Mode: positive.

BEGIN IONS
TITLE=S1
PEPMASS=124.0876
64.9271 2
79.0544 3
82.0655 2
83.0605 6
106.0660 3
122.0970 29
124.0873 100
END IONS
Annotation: Tentative composition C6H10N3+. RT 1242 s.

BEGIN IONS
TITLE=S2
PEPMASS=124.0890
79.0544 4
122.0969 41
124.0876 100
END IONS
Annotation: Likely formula C6H9N3 ([M+H]+, ion C6H10N3+). RT 1202 s.

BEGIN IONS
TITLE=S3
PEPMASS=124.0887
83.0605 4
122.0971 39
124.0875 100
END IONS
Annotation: Tentative composition C6H10N3+. RT 1200 s.

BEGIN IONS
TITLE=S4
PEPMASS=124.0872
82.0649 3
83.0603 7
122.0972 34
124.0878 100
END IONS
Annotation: Likely formula C6H9N3 ([M+H]+, ion C6H10N3+). RT 1220 s.

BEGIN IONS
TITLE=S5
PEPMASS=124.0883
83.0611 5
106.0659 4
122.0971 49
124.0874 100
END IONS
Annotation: Likely formula C6H9N3 ([M+H]+, ion C6H10N3+). RT 1232 s.

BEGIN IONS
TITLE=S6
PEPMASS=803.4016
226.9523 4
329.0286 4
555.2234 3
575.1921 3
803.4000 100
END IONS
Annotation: Tentative composition C44H60NaO12+. This scan alone may not settle the call. Estimated probability 0.73. RT 1233 s.

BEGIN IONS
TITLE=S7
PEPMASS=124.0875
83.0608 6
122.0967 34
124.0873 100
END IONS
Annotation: Tentative composition C6H10N3+. RT 1235 s.

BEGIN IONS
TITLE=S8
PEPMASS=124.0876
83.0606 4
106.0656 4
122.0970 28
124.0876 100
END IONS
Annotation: Likely formula C6H9N3 ([M+H]+, ion C6H10N3+). RT 1223 s.

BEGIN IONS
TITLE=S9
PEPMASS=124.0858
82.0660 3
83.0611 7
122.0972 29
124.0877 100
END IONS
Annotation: Likely formula C6H9N3 ([M+H]+, ion C6H10N3+). RT 1227 s.

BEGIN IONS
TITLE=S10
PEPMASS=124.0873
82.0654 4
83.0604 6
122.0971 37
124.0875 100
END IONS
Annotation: Tentative composition C6H10N3+. RT 1206 s.

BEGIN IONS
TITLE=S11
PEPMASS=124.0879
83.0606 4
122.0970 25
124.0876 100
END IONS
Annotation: Tentative composition C6H10N3+. RT 1230 s.

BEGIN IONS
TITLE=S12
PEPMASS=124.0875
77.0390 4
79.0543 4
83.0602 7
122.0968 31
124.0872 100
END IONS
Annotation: Tentative composition C6H10N3+. RT 1213 s.

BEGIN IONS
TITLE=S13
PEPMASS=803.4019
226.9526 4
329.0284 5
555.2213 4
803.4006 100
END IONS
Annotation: Tentative composition C44H60NaO12+. This scan alone may not settle the call. Estimated probability 0.76. RT 1235 s.

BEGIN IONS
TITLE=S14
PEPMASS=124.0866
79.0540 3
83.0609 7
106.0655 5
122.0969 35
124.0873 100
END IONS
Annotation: Likely formula C6H9N3 ([M+H]+, ion C6H10N3+). RT 1241 s.

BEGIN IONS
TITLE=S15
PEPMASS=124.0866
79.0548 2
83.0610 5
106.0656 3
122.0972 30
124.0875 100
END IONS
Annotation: Likely formula C6H9N3 ([M+H]+, ion C6H10N3+). RT 1225 s.

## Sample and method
Sample origin: Pseudo-nitzschia multistriata
Mass spectrometer: Bruker Daltonics maXis series
Preparation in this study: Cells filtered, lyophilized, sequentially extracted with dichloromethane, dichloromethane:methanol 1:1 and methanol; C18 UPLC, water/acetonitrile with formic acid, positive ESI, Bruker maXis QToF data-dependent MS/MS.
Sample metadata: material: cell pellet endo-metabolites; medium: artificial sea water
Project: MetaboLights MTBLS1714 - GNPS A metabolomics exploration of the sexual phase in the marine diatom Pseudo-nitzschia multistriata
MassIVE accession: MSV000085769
